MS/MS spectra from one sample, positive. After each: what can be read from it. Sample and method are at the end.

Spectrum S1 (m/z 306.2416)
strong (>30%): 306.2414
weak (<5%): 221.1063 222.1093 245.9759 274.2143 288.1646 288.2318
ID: Ion formula probably C19H32NO2+. RT 6.8 min.

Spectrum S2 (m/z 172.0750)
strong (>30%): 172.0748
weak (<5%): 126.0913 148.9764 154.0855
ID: Ion formula probably C11H10NO+. Another ion of the same compound would help confirm this. RT 2.0 min.

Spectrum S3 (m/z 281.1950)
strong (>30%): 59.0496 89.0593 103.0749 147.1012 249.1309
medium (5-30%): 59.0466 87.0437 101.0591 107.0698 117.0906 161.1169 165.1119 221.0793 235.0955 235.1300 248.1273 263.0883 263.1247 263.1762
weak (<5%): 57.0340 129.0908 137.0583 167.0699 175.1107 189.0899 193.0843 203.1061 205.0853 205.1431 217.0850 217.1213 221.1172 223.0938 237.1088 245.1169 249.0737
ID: C13H29O6+; most likely C13H28O6 as [M+H]+. No structure assigned. RT 3.8 min.
Fragment ions: 59.0496: C3H7O+ | 87.0437: C4H7O2+ | 89.0593: C4H9O2+ | 101.0591: C5H9O2+ | 103.0749: C5H11O2+ | 107.0698: C4H11O3+ | 117.0906: C6H13O2+ | 129.0908: C7H13O2+ | 147.1012: C7H15O3+ | 161.1169: C8H17O3+ | 165.1119: C7H17O4+
Ranked candidates for C13H28O6 [M+H]+: 11% COCCOCCCOCCOCCOCCOC (in silico) | 89% other

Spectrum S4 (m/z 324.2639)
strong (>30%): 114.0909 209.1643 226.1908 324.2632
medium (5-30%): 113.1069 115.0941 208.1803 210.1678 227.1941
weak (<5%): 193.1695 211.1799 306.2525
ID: C18H34N3O2+; most likely C18H33N3O2 as [M+H]+. No structure assigned. RT 6.2 min.
Fragment ions: 113.1069: C6H13N2+ | 114.0909: C6H12NO+ | 208.1803: C12H22N3+ | 209.1643: C12H21N2O+ | 226.1908: C12H24N3O+ | 324.2632: C18H34N3O2+ (precursor)
Ranked candidates for C18H33N3O2 [M+H]+: 10% CCCCCC(=O)NCCCCCC(=O)NCCCCCC#N (in silico) | 90% other

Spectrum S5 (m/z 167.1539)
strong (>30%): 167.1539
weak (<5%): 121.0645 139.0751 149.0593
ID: Ion formula probably C10H19N2+. RT 3.0 min.

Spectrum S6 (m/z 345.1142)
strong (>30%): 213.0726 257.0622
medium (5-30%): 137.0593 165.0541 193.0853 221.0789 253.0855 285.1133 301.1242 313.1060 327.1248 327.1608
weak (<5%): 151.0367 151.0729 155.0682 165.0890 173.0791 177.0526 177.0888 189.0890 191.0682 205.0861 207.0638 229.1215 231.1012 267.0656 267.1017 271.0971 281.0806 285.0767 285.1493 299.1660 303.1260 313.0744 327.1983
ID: Neutral losses: CO2 to 301.1242, C5H8O4 to 213.0726. Fragments with one fitting formula: 137.0593 C8H9O2+. Tentative formulas, best first: C19H21O4S+ 0.26. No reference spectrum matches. RT 6.7 min.

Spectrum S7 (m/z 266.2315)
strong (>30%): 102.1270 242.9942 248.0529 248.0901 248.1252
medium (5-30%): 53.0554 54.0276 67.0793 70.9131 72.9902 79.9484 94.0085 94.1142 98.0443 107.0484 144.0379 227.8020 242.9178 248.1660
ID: Fragments with one fitting formula: 102.1270 C6H16N+. No confident formula. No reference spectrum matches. RT 1.9 min.

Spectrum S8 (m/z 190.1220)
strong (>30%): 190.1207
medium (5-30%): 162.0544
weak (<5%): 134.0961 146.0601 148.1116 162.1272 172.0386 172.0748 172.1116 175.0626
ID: The ion is C12H16NO+. RT 2.4 min.

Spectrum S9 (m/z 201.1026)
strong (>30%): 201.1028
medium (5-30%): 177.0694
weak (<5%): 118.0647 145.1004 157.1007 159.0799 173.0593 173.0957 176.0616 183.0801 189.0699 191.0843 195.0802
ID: Likely calcium adduct ion: CaC8H19NO2+. RT 6.2 min.

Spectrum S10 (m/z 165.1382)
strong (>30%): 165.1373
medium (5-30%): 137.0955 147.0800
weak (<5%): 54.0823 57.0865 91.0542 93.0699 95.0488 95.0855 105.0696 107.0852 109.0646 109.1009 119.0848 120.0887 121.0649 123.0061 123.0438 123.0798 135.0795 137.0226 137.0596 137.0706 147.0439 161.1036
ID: Fragments with one fitting formula: 119.0848 C9H11+, 109.1009 C8H13+, 107.0852 C8H11+, 105.0696 C8H9+, 95.0855 C7H11+, 93.0699 C7H9+, 91.0542 C7H7+. Often a marker: 91.0542 (benzyl or tropylium); isomers are possible. No confident formula. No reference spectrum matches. RT 0.7 min.

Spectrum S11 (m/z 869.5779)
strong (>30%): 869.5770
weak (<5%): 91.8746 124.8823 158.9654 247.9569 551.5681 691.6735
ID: Ion formula probably C42H86NaO16+. Another ion of the same compound would help confirm this. RT 8.8 min.

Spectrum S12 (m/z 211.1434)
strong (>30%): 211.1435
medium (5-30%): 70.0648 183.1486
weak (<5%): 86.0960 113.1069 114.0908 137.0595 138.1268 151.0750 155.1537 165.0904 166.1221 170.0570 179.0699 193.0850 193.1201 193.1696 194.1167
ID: Likely Cyclo(proline-leucine), CC(C)CC1NC(=O)C2CCCN2C1=O or a close isomer (C11H18N2O2, [M+H]+). Likely class: Carboxylic acids and derivatives. RT 3.6 min.
Fragment ions: 70.0648: C4H8N+ | 86.0960: C5H12N+ | 113.1069: C6H13N2+ | 114.0908: C6H12NO+ | 137.0595: C8H9O2+ | 138.1268: C9H16N+ | 151.0750: C9H11O2+ | 155.1537: C9H19N2+ | 165.0904: C10H13O2+ | 166.1221: C10H16NO+ | 183.1486: C10H19N2O+ | 194.1167: C11H16NO2+ | 211.1435: C11H19N2O2+ (precursor)
Ranked candidates for C11H18N2O2 [M+H]+: 87% Cyclo(proline-leucine), CC(C)CC1NC(=O)C2CCCN2C1=O | 13% other

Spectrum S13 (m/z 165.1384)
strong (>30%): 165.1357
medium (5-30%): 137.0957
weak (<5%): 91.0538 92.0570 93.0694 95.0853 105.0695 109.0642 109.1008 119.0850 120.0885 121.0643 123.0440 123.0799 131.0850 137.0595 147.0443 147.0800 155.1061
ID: Fragments with one fitting formula: 119.0850 C9H11+, 109.1008 C8H13+, 105.0695 C8H9+, 95.0853 C7H11+, 93.0694 C7H9+, 91.0538 C7H7+. Often a marker: 91.0538 (benzyl or tropylium); isomers are possible. No confident formula. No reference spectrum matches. RT 2.8 min.

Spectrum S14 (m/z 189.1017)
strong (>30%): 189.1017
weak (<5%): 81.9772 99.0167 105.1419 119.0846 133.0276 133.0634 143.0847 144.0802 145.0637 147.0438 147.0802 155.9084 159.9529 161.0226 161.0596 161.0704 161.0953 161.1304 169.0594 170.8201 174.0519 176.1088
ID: Neutral losses: C2H4 to 161.0704, CH3NO to 144.0802. Fragments with one fitting formula: 161.0953 C11H13O+, 144.0802 C10H10N+, 143.0847 C11H11+. No confident formula. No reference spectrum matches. RT 1.2 min.

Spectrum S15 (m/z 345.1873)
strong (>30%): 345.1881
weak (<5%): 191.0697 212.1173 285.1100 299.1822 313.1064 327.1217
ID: Neutral losses: CH2O2 to 299.1822. Tentative formulas, best first: C21H29O2S+ 0.10. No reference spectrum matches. RT 5.5 min.

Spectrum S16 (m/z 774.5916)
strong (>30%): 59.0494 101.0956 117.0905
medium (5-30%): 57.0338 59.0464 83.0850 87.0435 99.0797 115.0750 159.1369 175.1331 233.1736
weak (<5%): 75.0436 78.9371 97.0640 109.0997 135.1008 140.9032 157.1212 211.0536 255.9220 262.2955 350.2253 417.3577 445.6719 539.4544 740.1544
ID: Ion formula probably C39H84NO13+. The call may need more than this one scan. RT 10.3 min.
Fragment ions: 57.0338: C3H5O+ | 59.0494: C3H7O+ | 83.0850: C6H11+ | 87.0435: C4H7O2+ | 99.0797: C6H11O+ | 101.0956: C6H13O+ | 115.0750: C6H11O2+ | 117.0905: C6H13O2+ | 135.1008: C6H15O3+ | 159.1369: C9H19O2+ | 175.1331: C9H19O3+ | 233.1736: C12H25O4+

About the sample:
Source given for the study: environmental samples
Mass spectrometer: LTQ Orbitrap Elite
Material: sea spray aerosol on filter
Project: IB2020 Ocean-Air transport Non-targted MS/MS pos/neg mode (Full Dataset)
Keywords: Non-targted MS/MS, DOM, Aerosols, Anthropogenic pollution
